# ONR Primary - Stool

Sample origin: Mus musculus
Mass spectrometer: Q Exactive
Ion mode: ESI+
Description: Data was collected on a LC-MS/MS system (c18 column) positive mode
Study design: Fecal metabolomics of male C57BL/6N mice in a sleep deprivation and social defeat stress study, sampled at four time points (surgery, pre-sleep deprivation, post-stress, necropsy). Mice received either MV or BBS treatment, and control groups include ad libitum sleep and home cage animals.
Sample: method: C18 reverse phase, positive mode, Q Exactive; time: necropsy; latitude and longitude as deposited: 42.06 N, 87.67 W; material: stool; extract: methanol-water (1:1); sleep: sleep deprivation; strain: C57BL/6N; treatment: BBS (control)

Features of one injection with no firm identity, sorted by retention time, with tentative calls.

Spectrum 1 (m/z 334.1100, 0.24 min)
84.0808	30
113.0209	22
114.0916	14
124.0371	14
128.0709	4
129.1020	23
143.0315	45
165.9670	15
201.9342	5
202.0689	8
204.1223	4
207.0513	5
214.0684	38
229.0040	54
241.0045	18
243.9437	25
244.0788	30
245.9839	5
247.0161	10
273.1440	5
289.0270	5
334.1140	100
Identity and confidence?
Precursor loses C5H8O4 to 202.0689. Low-mass fragments fit 129.1020 C6H13N2O+, 128.0709 C6H10NO2+, 114.0916 C6H12NO+, 84.0808 C5H10N+. Often a marker: 84.0808 (lysine or pipecolate immonium); isomers are possible.

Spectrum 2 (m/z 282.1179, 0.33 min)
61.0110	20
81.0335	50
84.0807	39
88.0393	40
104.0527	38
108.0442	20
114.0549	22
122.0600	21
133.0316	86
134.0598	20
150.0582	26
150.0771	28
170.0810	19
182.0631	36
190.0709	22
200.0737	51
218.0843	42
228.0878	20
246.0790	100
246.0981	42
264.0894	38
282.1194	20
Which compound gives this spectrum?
Ion formula probably C11H16N5O4+. A better scan would help confirm this. Confidence 0.66.
Fragment ions: m/z 81.0335 C5H5O+ | m/z 84.0807 C5H10N+ (loss of C6H6N4O4) | m/z 88.0393 C3H6NO2+ (loss of C8H10N4O2) | m/z 108.0442 C6H6NO+ (loss of C5H10N4O3) | m/z 114.0549 C5H8NO2+ (loss of C6H8N4O2) | m/z 122.0600 C7H8NO+ (loss of C4H8N4O3) | m/z 134.0598 C8H8NO+ (loss of C3H8N4O3) | m/z 150.0771 C6H8N5+ (loss of C5H8O4) | m/z 170.0810 C8H12NO3+ (loss of C3H4N4O) | m/z 228.0878 C11H10N5O+ (loss of 3 H2O) | m/z 246.0981 C11H12N5O2+ (loss of 2 H2O) | m/z 282.1194 C11H16N5O4+ (precursor)

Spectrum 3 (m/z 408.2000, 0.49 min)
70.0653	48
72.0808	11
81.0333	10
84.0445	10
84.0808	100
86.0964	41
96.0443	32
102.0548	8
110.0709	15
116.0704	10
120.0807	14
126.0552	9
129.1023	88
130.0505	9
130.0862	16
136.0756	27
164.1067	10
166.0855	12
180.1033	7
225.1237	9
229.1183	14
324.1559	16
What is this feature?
Ion formula probably C17H31KN5O4+. This ion alone may not settle the call. Confidence 0.73.
Fragment ions: m/z 70.0653 C4H8N+ | m/z 72.0808 C4H10N+ | m/z 81.0333 C5H5O+ | m/z 84.0445 C4H6NO+ | m/z 84.0808 C5H10N+ | m/z 86.0964 C5H12N+ | m/z 96.0443 C5H6NO+ | m/z 102.0548 C4H8NO2+ | m/z 110.0709 C5H8N3+ | m/z 116.0704 C5H10NO2+ | m/z 120.0807 C8H10N+ | m/z 126.0552 C6H8NO2+ | m/z 129.1023 C6H13N2O+ | m/z 130.0505 C5H8NO3+ | m/z 130.0862 C6H12NO2+ | m/z 136.0756 C8H10NO+ | m/z 164.1067 C10H14NO+ | m/z 166.0855 C9H12NO2+ | m/z 225.1237 C11H17N2O3+ (loss of C6H14KN3O) | m/z 229.1183 C10H17N2O4+ (loss of C7H14KN3)

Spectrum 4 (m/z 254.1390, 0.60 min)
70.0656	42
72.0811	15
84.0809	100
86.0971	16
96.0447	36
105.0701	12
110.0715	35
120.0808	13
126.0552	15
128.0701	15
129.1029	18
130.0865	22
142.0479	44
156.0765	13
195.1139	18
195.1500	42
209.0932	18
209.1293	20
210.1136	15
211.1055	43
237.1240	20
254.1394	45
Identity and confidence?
Likely formula C13H19NO4 ([M+H]+, ion C13H20NO4+). A better scan would help confirm this. Confidence 0.70.
Fragment ions: m/z 70.0656 C4H8N+ (loss of C9H12O4) | m/z 72.0811 C4H10N+ (loss of C9H10O4) | m/z 84.0809 C5H10N+ (loss of C8H10O4) | m/z 86.0971 C5H12N+ (loss of C8H8O4) | m/z 96.0447 C5H6NO+ (loss of C8H14O3) | m/z 105.0701 C8H9+ (loss of C5H11NO4) | m/z 120.0808 C8H10N+ (loss of C5H10O4) | m/z 126.0552 C6H8NO2+ (loss of C7H12O2) | m/z 128.0701 C6H10NO2+ (loss of C7H10O2) | m/z 130.0865 C6H12NO2+ (loss of C7H8O2) | m/z 254.1394 C13H20NO4+ (precursor)

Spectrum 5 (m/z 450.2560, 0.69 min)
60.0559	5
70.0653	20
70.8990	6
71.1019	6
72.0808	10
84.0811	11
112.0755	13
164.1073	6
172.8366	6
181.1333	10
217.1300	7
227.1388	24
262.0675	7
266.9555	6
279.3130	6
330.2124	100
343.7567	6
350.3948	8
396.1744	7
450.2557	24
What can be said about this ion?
Low-mass fragments fit 164.1073 C10H14NO+, 112.0755 C6H10NO+, 84.0811 C5H10N+, 72.0808 C4H10N+, 70.0653 C4H8N+. Often a marker: 70.0653 (proline immonium); isomers are possible.

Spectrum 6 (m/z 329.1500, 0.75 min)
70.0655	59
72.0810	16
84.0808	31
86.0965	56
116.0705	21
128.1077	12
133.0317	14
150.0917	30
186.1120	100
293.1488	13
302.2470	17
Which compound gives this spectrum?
Low-mass fragments fit 150.0917 C9H12NO+, 116.0705 C5H10NO2+, 86.0965 C5H12N+, 84.0808 C5H10N+, 72.0810 C4H10N+, 70.0655 C4H8N+. Often a marker: 86.0965 (leucine or isoleucine immonium), 84.0808 (lysine or pipecolate immonium), 70.0655 (proline immonium); isomers are possible. Ranked ion formulas (unconfirmed): C18H21N2O4+ 0.34.

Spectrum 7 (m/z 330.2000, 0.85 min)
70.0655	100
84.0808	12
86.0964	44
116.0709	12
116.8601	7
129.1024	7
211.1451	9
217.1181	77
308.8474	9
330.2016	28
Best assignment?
[M+H]+ of C15H27N3O5; a weak lead is Ile-Pro-Thr, CCC(C)C(N)C(=O)N1CCCC1C(=O)NC(C(=O)O)C(C)O or something close to it. Confidence 0.60.
Fragment ions: m/z 70.0655 C4H8N+ | m/z 84.0808 C5H10N+ | m/z 86.0964 C5H12N+ | m/z 116.0709 C5H10NO2+ | m/z 129.1024 C6H13N2O+ | m/z 217.1181 C9H17N2O4+ (loss of C6H11NO) | m/z 330.2016 C15H28N3O5+ (precursor)
Candidates for C15H27N3O5 [M+H]+, with the chance of each: Ile-Pro-Thr, CCC(C)C(N)C(=O)N1CCCC1C(=O)NC(C(=O)O)C(C)O 60% | Leu-Pro-Thr, CC(C)CC(N)C(=O)N1CCCC1C(=O)NC(C(=O)O)C(C)O 12% | other 28%

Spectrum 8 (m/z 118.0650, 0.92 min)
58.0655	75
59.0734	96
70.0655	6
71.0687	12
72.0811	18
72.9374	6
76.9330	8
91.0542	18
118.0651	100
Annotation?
The ion is C8H8N+.

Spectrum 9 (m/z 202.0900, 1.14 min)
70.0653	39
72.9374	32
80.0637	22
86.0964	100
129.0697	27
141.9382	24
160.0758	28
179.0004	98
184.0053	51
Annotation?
Low-mass fragments fit 86.0964 C5H12N+, 70.0653 C4H8N+. Often a marker: 86.0964 (leucine or isoleucine immonium), 70.0653 (proline immonium); isomers are possible.

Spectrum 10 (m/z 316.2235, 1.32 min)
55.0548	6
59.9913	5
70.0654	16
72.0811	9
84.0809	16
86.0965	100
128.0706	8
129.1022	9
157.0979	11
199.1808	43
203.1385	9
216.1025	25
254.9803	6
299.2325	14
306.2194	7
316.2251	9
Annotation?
Likely formula C15H29N3O4 ([M+H]+, ion C15H30N3O4+). Confidence 0.90.
Fragment ions: m/z 55.0548 C4H7+ | m/z 70.0654 C4H8N+ | m/z 72.0811 C4H10N+ | m/z 84.0809 C5H10N+ | m/z 86.0965 C5H12N+ | m/z 128.0706 C6H10NO2+ (loss of C9H20N2O2) | m/z 129.1022 C6H13N2O+ (loss of C9H17NO3) | m/z 157.0979 C7H13N2O2+ (loss of C8H17NO2) | m/z 199.1808 C11H23N2O+ (loss of C4H7NO3) | m/z 203.1385 C9H19N2O3+ (loss of C6H11NO) | m/z 316.2251 C15H30N3O4+ (precursor)

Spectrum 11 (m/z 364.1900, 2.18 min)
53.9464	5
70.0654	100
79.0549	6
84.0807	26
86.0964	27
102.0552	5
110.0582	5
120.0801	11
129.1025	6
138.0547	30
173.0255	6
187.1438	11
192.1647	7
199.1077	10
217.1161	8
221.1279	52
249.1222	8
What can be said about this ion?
Low-mass fragments fit 138.0547 C7H8NO2+, 129.1025 C6H13N2O+, 120.0801 C8H10N+, 102.0552 C4H8NO2+, 86.0964 C5H12N+, 84.0807 C5H10N+, 70.0654 C4H8N+. Often a marker: 86.0964 (leucine or isoleucine immonium), 84.0807 (lysine or pipecolate immonium), 70.0654 (proline immonium); isomers are possible.

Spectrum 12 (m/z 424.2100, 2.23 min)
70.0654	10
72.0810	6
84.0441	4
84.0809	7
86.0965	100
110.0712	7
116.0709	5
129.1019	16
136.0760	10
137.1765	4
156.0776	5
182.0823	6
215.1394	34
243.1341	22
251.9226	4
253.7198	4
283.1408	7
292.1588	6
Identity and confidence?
Low-mass fragments fit 136.0760 C8H10NO+, 129.1019 C6H13N2O+, 116.0709 C5H10NO2+, 110.0712 C5H8N3+, 86.0965 C5H12N+, 84.0809 C5H10N+, 72.0810 C4H10N+, 70.0654 C4H8N+. Often a marker: 86.0965 (leucine or isoleucine immonium); isomers are possible.

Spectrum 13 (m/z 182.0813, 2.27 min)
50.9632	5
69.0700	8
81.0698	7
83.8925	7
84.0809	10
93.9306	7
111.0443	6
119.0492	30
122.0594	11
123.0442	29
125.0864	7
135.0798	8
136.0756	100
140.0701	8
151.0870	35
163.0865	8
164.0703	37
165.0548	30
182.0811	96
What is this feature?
Likely formula C9H11NO3 ([M+H]+, ion C9H12NO3+). Class: Carboxylic acids and derivatives. Confidence 0.89.
Fragment ions: m/z 69.0700 C5H9+ (loss of C4H3NO3) | m/z 81.0698 C6H9+ (loss of C3H3NO3) | m/z 84.0809 C5H10N+ (loss of C4H2O3) | m/z 111.0443 C6H7O2+ (loss of C3H5NO) | m/z 119.0492 C8H7O+ (loss of CH5NO2) | m/z 122.0594 C7H8NO+ (loss of C2H4O2) | m/z 123.0442 C7H7O2+ (loss of C2H5NO) | m/z 136.0756 C8H10NO+ (loss of CH2O2) | m/z 140.0701 C7H10NO2+ (loss of C2H2O) | m/z 164.0703 C9H10NO2+ (loss of H2O) | m/z 165.0548 C9H9O3+ (loss of NH3) | m/z 182.0811 C9H12NO3+ (precursor)
Candidates for C9H11NO3 [M+H]+, with the chance of each: Tyrosine, NC(Cc1ccc(O)cc1)C(=O)O 44% | other 56%

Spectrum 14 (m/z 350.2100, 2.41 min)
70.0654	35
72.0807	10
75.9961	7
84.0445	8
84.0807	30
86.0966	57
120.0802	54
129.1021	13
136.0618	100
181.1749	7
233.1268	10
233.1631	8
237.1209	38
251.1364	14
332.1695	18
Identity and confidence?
Low-mass fragments fit 136.0618 C5H6N5+, 129.1021 C6H13N2O+, 120.0802 C8H10N+, 86.0966 C5H12N+, 84.0807 C5H10N+, 84.0445 C4H6NO+, 72.0807 C4H10N+, 70.0654 C4H8N+. Often a marker: 136.0618 (protonated adenine), 120.0802 (phenylalanine immonium), 86.0966 (leucine or isoleucine immonium); isomers are possible. Ranked ion formulas (unconfirmed): C18H29ClN5+ 0.09.

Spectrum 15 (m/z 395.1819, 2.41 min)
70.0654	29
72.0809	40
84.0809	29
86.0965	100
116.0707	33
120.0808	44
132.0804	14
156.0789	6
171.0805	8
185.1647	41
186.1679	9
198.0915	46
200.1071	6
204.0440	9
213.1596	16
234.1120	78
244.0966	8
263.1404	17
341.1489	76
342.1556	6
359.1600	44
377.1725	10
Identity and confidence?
Likely formula C19H26N2O7 ([M+H]+, ion C19H27N2O7+). Confidence 0.90.
Fragment ions: m/z 70.0654 C4H8N+ | m/z 72.0809 C4H10N+ | m/z 84.0809 C5H10N+ | m/z 86.0965 C5H12N+ | m/z 116.0707 C5H10NO2+ | m/z 120.0808 C8H10N+ | m/z 132.0804 C9H10N+ | m/z 171.0805 C12H11O+ | m/z 185.1647 C10H21N2O+ | m/z 198.0915 C13H12NO+ (loss of C6H15NO6) | m/z 200.1071 C13H14NO+ (loss of C6H13NO6) | m/z 213.1596 C11H21N2O2+ (loss of C8H6O5) | m/z 234.1120 C13H16NO3+ (loss of C6H11NO4) | m/z 244.0966 C14H14NO3+ (loss of C5H13NO4) | m/z 341.1489 C19H21N2O4+ (loss of 3 H2O) | m/z 342.1556 C16H24NO7+ (loss of C3H3N) | m/z 359.1600 C19H23N2O5+ (loss of 2 H2O)
